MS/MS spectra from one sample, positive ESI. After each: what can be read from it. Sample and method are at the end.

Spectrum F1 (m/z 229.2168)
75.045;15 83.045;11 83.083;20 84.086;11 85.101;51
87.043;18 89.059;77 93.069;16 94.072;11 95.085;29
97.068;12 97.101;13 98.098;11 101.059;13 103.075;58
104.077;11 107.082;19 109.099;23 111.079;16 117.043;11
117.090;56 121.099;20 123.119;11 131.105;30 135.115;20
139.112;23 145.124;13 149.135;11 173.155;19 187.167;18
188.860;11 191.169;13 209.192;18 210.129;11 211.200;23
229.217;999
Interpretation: Ion C14H29O2+, likely [M+H]+ of C14H28O2; structure open. Likely class: Fatty Acyls. Retention time: 430 s.

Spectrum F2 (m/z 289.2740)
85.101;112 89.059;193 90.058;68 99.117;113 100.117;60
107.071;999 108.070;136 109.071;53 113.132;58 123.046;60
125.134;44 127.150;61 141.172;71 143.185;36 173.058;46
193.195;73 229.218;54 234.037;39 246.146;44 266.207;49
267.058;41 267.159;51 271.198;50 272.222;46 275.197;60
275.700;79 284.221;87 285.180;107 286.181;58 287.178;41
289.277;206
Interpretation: Ion C17H37O3+, likely [M+H]+ of C17H36O3; structure open. This scan alone may not settle the call. Retention time: 432 s.

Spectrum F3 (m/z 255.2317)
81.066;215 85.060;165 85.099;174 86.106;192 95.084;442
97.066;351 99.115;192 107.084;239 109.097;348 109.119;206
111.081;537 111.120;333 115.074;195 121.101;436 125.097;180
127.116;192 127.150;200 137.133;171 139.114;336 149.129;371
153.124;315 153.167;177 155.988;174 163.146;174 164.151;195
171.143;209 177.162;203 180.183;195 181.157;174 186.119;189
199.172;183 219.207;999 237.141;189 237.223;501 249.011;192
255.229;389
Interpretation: Composition C16H31O2+; not identified further. Retention time: 439 s.

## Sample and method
Sample origin: Homo sapiens
MS platform: maXis
Material: hand skin swab
Time: 4 months after first collection (Time2)
Method: maXis Impact, ESI positive
Extract: ethanol-water (1:1)
Data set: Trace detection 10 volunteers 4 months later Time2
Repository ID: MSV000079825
